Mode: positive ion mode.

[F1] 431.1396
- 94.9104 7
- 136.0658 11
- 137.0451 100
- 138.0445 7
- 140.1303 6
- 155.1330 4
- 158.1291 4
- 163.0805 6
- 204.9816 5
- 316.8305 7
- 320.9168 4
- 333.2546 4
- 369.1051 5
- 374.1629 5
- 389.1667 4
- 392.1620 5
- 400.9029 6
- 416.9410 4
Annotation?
Best ion formula, uncertain: C15H27O14+. It comes off at 1.5 min.
Peak formulas, by exact mass: 137.0451 C4H9O5+

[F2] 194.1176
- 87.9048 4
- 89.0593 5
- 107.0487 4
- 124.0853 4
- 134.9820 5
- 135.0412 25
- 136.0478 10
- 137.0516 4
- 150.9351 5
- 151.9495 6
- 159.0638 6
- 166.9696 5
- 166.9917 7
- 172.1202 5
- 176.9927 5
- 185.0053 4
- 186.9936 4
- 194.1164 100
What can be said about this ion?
Best ion formula, uncertain: C11H16NO2+. It comes off at 1.6 min.

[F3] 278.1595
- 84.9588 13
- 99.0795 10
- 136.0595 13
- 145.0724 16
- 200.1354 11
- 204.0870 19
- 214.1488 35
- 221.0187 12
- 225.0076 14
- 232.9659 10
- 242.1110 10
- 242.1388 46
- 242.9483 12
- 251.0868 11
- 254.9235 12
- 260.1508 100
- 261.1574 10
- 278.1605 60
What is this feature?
Best ion formula, uncertain: C12H24NO6+. It comes off at 1.6 min.

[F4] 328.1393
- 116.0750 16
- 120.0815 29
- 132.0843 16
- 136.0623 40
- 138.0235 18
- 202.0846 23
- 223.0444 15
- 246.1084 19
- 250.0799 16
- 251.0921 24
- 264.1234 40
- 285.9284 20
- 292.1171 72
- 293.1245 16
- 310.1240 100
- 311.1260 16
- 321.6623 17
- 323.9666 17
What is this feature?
Best ion formula, uncertain: C15H22NO7+. It comes off at 1.6 min.

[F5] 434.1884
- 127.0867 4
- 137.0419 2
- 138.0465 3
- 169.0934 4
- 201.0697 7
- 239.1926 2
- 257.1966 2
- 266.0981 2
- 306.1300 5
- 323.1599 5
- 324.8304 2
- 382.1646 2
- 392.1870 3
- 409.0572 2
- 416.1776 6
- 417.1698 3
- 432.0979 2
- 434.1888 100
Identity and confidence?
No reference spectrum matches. Formula: undetermined. Neutral losses: H2O to 416.1776. Small ions: 127.0867 C6H11N2O+. It comes off at 1.6 min.

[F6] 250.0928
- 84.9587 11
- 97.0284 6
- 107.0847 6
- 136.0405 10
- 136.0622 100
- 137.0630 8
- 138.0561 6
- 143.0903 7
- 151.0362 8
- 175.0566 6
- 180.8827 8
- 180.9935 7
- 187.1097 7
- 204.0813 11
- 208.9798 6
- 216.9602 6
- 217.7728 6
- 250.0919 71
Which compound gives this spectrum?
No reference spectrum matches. Formula: undetermined. Small ions: 136.0622 C5H6N5+, 97.0284 C5H5O2+. Possible markers: 136.0622 (protonated adenine). It comes off at 1.6 min.

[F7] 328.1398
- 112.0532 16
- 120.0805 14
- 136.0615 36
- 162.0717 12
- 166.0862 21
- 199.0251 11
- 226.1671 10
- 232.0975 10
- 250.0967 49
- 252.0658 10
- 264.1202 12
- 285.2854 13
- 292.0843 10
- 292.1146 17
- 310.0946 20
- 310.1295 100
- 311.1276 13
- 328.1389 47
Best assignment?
Best ion formula, uncertain: C15H22NO7+. A better scan would help confirm this. It comes off at 1.6 min.
Peak formulas, by exact mass: 328.1389 C15H22NO7+ precursor | 310.1295 C15H20NO6+ (H2O lost) | 232.0975 C13H14NO3+ (C2H8O4 lost) | 166.0862 C9H12NO2+ | 136.0615 C4H10NO4+ | 120.0805 C8H10N+

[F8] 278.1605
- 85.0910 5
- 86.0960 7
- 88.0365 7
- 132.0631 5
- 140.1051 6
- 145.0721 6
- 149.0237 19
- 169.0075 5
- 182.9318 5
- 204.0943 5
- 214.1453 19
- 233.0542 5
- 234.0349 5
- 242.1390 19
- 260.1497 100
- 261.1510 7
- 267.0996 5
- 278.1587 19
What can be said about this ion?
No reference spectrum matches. Candidate ion formulas, none certain: C12H24NO6+ (score 0.78, explains 36%). Top candidate: [M+H]+ of C12H23NO6. Under C12H24NO6+: main product ions: 260.1497 C12H22NO5+, 242.1390 C12H20NO4+, 149.0237 C8H5O3+, 86.0960 C5H12N+. Neutral losses: H2O to 260.1497, 2 H2O to 242.1390, CH2O2 + H2O to 214.1453. It comes off at 1.6 min.

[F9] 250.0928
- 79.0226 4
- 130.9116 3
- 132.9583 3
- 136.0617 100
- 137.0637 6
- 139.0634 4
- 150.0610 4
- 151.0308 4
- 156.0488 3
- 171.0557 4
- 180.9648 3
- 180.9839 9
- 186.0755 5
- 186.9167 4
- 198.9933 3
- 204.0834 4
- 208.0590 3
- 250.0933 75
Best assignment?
C10H12N5O3+; most likely C10H11N5O3 as [M+H]+. No structure assigned. A better scan would help confirm this. It comes off at 1.6 min.
Peak formulas, by exact mass: 250.0933 C10H12N5O3+ precursor | 136.0617 C5H6N5+

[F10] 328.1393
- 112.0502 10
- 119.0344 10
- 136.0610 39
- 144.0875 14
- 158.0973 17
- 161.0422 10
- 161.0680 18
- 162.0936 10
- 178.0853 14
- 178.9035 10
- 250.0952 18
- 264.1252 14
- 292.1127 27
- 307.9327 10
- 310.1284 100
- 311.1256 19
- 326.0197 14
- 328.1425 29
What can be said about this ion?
Best ion formula, uncertain: C15H22NO7+. It comes off at 1.6 min.
Peak formulas, by exact mass: 328.1425 C15H22NO7+ precursor | 310.1284 C15H20NO6+ (H2O lost) | 158.0973 C11H12N+ | 136.0610 C4H10NO4+ | 119.0344 C4H7O4+

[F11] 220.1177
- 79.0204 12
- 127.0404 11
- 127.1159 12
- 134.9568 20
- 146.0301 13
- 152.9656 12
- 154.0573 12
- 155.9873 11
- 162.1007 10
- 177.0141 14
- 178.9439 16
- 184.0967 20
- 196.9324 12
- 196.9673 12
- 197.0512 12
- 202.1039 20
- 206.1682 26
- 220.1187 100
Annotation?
Best ion formula, uncertain: C9H18NO5+. Some main peaks are unassigned, so the spectrum may be mixed. It comes off at 1.6 min.

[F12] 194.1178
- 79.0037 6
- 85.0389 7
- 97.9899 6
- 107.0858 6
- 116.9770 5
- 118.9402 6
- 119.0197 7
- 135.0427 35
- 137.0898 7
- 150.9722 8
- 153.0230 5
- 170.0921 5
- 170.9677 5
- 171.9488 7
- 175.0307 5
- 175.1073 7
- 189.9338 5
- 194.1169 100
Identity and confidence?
The ion is C11H16NO2+. A better scan would help confirm this. It comes off at 1.6 min.

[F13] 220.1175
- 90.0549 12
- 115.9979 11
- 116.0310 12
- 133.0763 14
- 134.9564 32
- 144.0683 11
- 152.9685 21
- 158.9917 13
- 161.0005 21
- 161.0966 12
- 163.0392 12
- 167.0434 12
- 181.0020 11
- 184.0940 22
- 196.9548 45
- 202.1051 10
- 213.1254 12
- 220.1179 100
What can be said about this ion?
Best ion formula, uncertain: C9H18NO5+. Some main peaks are unassigned, so the spectrum may be mixed. It comes off at 1.6 min.

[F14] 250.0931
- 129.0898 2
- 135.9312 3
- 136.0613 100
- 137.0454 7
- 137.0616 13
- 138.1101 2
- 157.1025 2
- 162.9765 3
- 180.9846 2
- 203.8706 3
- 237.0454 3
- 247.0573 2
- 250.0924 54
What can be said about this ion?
Best ion formula, uncertain: C10H12N5O3+. It comes off at 1.6 min.
Peak formulas, by exact mass: 250.0924 C10H12N5O3+ precursor | 137.0454 C5H5N4O+ | 136.0613 C5H6N5+

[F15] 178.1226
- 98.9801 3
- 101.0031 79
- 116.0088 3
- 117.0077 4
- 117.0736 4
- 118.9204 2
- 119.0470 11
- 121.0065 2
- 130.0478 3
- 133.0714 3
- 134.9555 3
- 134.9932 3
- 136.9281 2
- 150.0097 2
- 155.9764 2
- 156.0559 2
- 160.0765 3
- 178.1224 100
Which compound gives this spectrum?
Best ion formula, uncertain: C11H16NO+. A better scan would help confirm this. It comes off at 1.6 min.

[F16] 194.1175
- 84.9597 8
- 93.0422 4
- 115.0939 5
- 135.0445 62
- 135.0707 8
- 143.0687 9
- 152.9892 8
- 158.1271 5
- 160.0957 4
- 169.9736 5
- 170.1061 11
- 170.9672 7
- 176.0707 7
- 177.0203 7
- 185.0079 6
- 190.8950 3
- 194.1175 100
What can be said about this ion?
Best ion formula, uncertain: C11H16NO2+. It comes off at 1.7 min.

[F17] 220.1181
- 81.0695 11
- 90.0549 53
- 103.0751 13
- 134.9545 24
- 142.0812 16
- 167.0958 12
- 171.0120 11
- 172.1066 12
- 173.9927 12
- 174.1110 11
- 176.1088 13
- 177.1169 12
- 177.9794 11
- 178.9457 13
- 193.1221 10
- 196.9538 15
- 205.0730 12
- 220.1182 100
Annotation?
Tentatively pantothenic acid, CC(C)(CO)C(O)C(=O)NCCC(=O)O (C9H17NO5, [M+H]+). It comes off at 1.7 min.

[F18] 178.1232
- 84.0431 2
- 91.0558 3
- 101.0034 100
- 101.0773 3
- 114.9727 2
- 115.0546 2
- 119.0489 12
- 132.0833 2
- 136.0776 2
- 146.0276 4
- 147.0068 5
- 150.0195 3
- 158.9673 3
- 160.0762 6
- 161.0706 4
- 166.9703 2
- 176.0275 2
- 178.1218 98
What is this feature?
Best ion formula, uncertain: C11H16NO+. A better scan would help confirm this. It comes off at 1.7 min.

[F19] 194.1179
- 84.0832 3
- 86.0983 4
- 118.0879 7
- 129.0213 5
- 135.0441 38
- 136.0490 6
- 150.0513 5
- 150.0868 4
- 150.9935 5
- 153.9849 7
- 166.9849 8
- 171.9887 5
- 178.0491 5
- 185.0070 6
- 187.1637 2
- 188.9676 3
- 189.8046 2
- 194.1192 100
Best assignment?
Best ion formula, uncertain: C11H16NO2+. It comes off at 1.7 min.

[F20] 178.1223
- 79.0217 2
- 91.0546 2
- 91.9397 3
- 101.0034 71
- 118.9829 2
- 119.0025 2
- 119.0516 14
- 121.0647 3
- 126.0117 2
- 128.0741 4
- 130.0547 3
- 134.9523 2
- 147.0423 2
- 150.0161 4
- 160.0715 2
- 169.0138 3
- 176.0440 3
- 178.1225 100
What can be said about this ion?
The ion is C11H16NO+. A better scan would help confirm this. It comes off at 1.7 min.

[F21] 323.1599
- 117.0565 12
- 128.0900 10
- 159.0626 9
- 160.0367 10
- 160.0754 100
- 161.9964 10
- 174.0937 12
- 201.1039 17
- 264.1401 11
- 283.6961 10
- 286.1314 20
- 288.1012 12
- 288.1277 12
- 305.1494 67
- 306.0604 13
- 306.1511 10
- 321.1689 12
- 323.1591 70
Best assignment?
Best ion formula, uncertain: C16H23N2O5+. It comes off at 1.7 min.
Peak formulas, by exact mass: 323.1591 C16H23N2O5+ precursor | 305.1494 C16H21N2O4+ (H2O lost) | 286.1314 C16H18N2O3+• | 160.0754 C10H10NO+ | 117.0565 C8H7N+•

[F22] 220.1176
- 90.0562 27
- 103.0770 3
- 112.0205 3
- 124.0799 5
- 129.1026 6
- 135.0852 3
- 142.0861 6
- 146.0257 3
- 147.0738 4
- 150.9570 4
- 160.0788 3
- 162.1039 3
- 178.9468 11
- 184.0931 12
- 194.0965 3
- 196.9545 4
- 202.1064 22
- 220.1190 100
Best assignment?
The ion is C9H18NO5+. It comes off at 1.7 min.

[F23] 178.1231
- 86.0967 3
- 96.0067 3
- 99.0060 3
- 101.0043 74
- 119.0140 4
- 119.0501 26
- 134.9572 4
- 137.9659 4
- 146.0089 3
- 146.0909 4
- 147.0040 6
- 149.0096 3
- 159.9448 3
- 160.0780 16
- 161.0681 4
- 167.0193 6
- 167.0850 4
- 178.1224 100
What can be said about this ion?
Best ion formula, uncertain: C11H16NO+. A better scan would help confirm this. It comes off at 1.7 min.

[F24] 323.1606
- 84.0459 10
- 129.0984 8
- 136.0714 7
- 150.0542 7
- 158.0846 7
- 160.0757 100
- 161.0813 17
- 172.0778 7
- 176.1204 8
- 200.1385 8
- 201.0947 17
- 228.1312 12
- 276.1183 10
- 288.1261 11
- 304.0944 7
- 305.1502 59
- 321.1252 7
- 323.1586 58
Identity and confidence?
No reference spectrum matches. Candidate ion formulas, none certain: C16H23N2O5+ (score 0.56, explains 39%). Top candidate: [M+H]+ of C16H22N2O5. Under C16H23N2O5+: main product ions: 305.1502 C16H21N2O4+, 160.0757 C10H10NO+, 150.0542 C8H8NO2+. Neutral losses: H2O to 305.1502. It comes off at 1.7 min.

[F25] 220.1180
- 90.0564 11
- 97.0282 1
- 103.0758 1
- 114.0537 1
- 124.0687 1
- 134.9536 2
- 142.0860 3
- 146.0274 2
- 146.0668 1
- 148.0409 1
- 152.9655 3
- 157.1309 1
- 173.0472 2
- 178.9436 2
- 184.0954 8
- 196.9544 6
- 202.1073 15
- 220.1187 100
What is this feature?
Tentatively pantothenic acid, CC(C)(CO)C(O)C(=O)NCCC(=O)O (C9H17NO5, [M+H]+). It comes off at 1.7 min.

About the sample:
Sample origin: Mus musculus
Acquired on: maXis
Study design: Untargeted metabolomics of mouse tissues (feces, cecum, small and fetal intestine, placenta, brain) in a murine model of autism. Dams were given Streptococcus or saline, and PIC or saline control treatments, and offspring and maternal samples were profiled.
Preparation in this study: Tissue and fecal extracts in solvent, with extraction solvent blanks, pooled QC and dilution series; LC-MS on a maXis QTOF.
Title: CalTech murine model autism study
Accession: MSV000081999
